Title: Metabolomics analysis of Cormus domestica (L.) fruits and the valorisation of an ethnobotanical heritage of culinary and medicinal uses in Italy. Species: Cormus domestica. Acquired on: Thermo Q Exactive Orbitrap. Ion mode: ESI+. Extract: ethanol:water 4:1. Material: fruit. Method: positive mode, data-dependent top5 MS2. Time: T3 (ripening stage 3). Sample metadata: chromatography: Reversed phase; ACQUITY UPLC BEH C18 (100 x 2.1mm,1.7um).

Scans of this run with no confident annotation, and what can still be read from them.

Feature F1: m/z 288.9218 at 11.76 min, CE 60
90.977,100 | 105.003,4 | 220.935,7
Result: Likely inorganic or metal-containing ion. Estimated probability 0.80.

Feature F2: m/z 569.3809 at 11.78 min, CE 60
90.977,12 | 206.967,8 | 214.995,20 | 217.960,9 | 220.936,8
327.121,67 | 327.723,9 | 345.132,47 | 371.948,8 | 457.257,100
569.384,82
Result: [M+Na]+ of C33H54O6; probably Tris(2-ethylhexyl)trimellitate, CCCCC(CC)COC(=O)c1ccc(C(=O)OCC(CC)CCCC)c(C(=O)OCC(CC)CCCC)c1 or a near isomer. Class: Benzene and substituted derivatives. Estimated probability 0.70.
Fragment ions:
- 327.121: C17H20NaO5+
- 345.132: C17H22NaO6+
- 457.257: C25H38NaO6+
- 569.384: C33H54NaO6+ (precursor)
Structure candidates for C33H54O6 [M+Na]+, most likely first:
- Tris(2-ethylhexyl)trimellitate, CCCCC(CC)COC(=O)c1ccc(C(=O)OCC(CC)CCCC)c(C(=O)OCC(CC)CCCC)c1 12%
- tris(2-ethylhexyl) benzene-1,2,3-tricarboxylate, CCCCC(CC)COC(=O)c1cccc(C(=O)OCC(CC)CCCC)c1C(=O)OCC(CC)CCCC 10%
- tris(6-methylheptyl) benzene-1,2,3-tricarboxylate, CC(C)CCCCCOC(=O)c1cccc(C(=O)OCCCCCC(C)C)c1C(=O)OCCCCCC(C)C 5%
- trioctyl benzene-1,2,4-tricarboxylate, CCCCCCCCOC(=O)c1ccc(C(=O)OCCCCCCCC)c(C(=O)OCCCCCCCC)c1 4%
- not listed 69%

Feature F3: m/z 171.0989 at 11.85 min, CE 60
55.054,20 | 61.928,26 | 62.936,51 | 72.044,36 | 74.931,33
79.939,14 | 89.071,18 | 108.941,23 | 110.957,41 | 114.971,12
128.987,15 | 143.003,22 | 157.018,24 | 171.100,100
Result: No formula scored well. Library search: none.

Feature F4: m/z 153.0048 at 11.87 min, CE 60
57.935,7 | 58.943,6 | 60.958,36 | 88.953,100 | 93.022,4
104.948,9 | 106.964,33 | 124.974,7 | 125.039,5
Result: Likely inorganic or metal-containing ion. Estimated probability 0.80. The spectrum may be mixed.

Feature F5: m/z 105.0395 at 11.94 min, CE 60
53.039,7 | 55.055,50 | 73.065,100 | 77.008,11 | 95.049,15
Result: Mass differences fit C2H4 to 77.008. No formula scored well. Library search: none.

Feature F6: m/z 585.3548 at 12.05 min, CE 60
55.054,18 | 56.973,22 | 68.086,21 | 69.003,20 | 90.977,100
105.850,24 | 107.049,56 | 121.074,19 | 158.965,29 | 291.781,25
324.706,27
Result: Composition C33H54KO6+; not identified further. This ion alone may not settle the call. Some main peaks are unassigned, so the spectrum may be mixed.

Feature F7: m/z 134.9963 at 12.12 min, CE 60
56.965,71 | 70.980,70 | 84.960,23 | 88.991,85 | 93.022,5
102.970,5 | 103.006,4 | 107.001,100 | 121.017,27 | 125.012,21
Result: Reads as calcium adduct ion (CaC2H7O4+). Estimated probability 0.93. The spectrum may be mixed.

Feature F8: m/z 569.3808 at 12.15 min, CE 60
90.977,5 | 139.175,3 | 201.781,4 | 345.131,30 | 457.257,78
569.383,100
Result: [M+Na]+ of C33H54O6; probably Tris(2-ethylhexyl)trimellitate, CCCCC(CC)COC(=O)c1ccc(C(=O)OCC(CC)CCCC)c(C(=O)OCC(CC)CCCC)c1 or a near isomer. Class: Benzene and substituted derivatives. Estimated probability 0.79.
Fragment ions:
- 345.131: C17H22NaO6+
- 457.257: C25H38NaO6+
- 569.383: C33H54NaO6+ (precursor)
Structure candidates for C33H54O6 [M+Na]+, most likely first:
- trioctyl benzene-1,2,4-tricarboxylate, CCCCCCCCOC(=O)c1ccc(C(=O)OCCCCCCCC)c(C(=O)OCCCCCCCC)c1 12%
- Tris(2-ethylhexyl)trimellitate, CCCCC(CC)COC(=O)c1ccc(C(=O)OCC(CC)CCCC)c(C(=O)OCC(CC)CCCC)c1 11%
- trioctan-2-yl benzene-1,2,4-tricarboxylate, CCCCCCC(C)OC(=O)c1ccc(C(=O)OC(C)CCCCCC)c(C(=O)OC(C)CCCCCC)c1 7%
- tris(6-methylheptyl) benzene-1,2,4-tricarboxylate, CC(C)CCCCCOC(=O)c1ccc(C(=O)OCCCCCC(C)C)c(C(=O)OCCCCCC(C)C)c1 5%
- not listed 65%

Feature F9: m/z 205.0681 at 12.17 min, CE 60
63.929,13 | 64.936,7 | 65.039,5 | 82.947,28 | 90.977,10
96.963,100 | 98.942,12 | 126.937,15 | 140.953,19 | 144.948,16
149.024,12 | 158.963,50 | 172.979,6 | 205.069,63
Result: Composition C6H14NaO6+; not identified further. This ion alone may not settle the call. Some main peaks are unassigned, so the spectrum may be mixed.

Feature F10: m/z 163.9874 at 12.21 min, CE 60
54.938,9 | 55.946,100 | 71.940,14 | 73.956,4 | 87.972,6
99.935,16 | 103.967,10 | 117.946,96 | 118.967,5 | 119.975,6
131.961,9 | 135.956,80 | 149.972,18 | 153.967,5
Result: Likely inorganic or metal-containing ion. Estimated probability 0.80.

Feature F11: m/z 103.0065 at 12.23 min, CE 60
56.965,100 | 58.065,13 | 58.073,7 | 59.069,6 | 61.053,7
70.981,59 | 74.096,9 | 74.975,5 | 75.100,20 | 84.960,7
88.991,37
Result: Reads as calcium adduct ion (CaC2H7O2+). Estimated probability 0.87.

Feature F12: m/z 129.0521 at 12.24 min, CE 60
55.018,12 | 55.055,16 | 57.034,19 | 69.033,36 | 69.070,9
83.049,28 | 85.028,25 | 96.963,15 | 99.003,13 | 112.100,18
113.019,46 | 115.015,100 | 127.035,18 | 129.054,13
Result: Tentative composition C4H10NaO3+. Some main peaks are unassigned, so the spectrum may be mixed.

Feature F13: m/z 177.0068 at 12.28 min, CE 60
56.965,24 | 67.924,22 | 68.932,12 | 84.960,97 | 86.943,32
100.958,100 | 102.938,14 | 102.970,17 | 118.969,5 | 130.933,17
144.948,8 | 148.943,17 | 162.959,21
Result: Likely inorganic or metal-containing ion. Estimated probability 0.80. The spectrum may be mixed.

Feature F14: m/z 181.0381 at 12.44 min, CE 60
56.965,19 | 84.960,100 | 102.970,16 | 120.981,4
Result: Likely inorganic or metal-containing ion. Estimated probability 0.80.

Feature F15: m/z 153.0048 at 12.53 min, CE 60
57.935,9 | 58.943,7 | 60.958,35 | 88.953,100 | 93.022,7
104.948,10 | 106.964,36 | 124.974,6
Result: Likely inorganic or metal-containing ion. Estimated probability 0.80. The spectrum may be mixed.
